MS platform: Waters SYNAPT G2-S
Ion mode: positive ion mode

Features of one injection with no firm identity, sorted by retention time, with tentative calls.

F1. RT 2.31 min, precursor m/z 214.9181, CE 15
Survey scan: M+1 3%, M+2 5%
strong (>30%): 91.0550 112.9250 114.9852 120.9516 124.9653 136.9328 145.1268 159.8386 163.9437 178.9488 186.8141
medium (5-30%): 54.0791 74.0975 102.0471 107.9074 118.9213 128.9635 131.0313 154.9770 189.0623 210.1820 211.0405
No confident match or formula.

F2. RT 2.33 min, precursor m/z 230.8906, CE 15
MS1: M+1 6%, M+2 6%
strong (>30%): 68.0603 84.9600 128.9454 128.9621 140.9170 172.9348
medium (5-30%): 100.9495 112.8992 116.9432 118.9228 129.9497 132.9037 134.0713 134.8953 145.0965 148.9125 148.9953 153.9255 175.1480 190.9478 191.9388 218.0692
Unassigned.

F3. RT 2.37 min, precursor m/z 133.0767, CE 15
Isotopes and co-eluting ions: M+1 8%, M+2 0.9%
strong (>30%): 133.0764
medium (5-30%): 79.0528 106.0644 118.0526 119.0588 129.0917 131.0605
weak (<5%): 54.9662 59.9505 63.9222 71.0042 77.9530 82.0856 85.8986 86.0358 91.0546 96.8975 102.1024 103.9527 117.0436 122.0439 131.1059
Best ion formula, uncertain: C8H9N2+. This scan alone may not settle the call.

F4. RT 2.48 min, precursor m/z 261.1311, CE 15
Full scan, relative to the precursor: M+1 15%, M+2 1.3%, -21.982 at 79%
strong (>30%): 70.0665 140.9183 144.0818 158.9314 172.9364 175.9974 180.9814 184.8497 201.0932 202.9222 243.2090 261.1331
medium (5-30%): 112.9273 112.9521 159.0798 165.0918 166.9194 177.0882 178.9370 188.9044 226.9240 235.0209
No confident match or formula.

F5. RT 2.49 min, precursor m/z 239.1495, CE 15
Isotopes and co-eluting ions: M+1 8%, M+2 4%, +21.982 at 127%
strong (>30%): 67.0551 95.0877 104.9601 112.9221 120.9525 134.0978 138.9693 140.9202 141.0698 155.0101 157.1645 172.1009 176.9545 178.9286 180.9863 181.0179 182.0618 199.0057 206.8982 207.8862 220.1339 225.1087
Unassigned.

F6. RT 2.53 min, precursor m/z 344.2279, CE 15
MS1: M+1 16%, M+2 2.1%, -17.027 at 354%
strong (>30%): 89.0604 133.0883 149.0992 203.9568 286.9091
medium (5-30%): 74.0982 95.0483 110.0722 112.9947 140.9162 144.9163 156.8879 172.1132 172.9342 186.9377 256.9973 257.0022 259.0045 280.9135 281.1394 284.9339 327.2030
Best ion formula, uncertain: C14H34NO8+. Some main peaks are unassigned, so the spectrum may be mixed.

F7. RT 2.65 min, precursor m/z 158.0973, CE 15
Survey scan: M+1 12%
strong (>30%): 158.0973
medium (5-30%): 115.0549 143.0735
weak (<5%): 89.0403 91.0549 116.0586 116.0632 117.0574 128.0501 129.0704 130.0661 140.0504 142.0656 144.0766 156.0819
C11H12N+; most likely C11H11N as [M+H]+. No structure assigned. (p = 0.78).
Peak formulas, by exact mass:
91.0549 C7H7+ loss of C4H5N
115.0549 C9H7+ loss of C2H5N
128.0501 C9H6N+ loss of C2H6
129.0704 C10H9+ loss of CH3N
130.0661 C9H8N+ loss of C2H4
142.0656 C10H8N+ loss of CH4
143.0735 C10H9N+•
158.0973 precursor

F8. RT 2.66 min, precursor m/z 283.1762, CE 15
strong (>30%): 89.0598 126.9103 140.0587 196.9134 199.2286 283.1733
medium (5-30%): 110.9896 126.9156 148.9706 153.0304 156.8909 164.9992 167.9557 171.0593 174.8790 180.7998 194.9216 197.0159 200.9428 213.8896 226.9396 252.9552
No confident match or formula. The spectrum may be mixed.

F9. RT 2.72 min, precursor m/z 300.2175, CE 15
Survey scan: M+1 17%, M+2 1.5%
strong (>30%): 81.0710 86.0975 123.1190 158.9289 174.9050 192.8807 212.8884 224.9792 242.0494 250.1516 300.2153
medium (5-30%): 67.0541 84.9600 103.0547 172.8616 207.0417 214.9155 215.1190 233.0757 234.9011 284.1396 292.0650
No annotation.

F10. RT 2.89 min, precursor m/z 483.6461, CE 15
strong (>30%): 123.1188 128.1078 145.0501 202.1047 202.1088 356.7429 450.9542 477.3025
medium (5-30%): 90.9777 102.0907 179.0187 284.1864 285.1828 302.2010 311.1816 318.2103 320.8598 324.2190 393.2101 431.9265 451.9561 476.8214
Likely multiply charged ion. This ion alone may not settle the call. (p = 0.90) The spectrum may be mixed.

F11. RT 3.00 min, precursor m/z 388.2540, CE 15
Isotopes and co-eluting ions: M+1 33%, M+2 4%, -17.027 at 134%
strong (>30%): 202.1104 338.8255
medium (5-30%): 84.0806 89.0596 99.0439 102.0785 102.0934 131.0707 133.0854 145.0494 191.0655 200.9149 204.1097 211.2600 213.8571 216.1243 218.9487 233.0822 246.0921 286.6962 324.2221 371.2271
Best ion formula, uncertain: C16H38NO9+. This spectrum alone may not be enough to confirm it. Some main peaks are unassigned, so the spectrum may be mixed.

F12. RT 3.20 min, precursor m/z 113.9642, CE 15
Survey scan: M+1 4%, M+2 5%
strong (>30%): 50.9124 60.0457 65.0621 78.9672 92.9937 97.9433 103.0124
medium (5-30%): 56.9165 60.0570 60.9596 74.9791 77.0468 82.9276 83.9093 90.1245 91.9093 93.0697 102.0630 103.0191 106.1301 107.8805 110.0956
Unknown.

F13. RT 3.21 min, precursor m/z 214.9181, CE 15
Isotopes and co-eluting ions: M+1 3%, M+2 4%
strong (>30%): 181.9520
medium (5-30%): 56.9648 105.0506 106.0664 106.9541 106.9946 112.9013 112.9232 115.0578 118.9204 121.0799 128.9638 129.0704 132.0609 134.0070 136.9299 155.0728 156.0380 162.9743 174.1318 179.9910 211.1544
No confident match or formula.

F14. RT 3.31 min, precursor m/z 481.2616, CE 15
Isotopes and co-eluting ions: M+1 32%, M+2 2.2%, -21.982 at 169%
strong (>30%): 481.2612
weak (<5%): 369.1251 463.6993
Best ion formula, uncertain: C20H42NaO11+. This ion alone may not settle the call.

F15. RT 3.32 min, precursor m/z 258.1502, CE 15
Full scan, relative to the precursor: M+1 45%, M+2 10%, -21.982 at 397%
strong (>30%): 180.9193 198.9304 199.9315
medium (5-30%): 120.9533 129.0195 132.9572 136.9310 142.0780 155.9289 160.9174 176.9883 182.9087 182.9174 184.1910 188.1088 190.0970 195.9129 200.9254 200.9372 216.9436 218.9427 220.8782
Not annotated.

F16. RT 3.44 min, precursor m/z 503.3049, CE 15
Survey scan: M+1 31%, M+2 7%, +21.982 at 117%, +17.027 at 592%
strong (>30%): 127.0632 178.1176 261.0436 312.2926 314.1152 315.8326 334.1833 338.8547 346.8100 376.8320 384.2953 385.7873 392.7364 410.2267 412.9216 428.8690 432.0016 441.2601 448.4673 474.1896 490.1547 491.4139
Best ion formula, uncertain: C22H47O12+. This ion alone may not settle the call. Some main peaks are unassigned, so the spectrum may be mixed.

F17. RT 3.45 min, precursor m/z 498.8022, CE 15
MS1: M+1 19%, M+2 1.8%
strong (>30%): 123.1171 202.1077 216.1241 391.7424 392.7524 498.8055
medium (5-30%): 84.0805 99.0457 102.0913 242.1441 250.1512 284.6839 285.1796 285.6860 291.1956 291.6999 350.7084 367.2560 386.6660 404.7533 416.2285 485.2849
No annotation.

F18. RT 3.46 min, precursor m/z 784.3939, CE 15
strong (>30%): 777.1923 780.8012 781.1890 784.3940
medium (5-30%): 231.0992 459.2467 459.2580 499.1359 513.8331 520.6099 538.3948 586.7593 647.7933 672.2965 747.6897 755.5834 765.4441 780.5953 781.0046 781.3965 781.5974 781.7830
No confident match or formula. The spectrum may be mixed.

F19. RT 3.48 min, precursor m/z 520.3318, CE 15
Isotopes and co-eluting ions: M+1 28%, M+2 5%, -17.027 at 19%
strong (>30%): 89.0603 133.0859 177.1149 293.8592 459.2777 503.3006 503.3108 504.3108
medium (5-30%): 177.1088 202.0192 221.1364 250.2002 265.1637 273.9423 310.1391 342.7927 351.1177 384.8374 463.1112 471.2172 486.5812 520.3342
Best ion formula, uncertain: C22H50NO12+.

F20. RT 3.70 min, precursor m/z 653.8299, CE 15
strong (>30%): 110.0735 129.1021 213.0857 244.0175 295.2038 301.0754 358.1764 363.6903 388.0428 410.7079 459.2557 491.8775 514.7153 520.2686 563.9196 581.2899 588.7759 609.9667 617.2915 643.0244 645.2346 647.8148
Not annotated. The spectrum may be mixed.

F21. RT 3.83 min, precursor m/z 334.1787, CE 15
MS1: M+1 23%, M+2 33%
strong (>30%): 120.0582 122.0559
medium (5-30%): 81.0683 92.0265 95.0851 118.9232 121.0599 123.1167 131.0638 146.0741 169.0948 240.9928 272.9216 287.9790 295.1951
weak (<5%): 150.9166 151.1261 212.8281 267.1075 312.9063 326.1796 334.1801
Formula candidates: C14H28N3O4S+ (55% of fragment height).

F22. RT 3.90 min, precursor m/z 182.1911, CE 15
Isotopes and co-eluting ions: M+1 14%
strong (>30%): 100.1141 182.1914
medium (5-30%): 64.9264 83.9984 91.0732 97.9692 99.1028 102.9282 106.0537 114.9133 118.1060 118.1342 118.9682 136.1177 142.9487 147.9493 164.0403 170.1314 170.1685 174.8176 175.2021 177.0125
Unassigned.
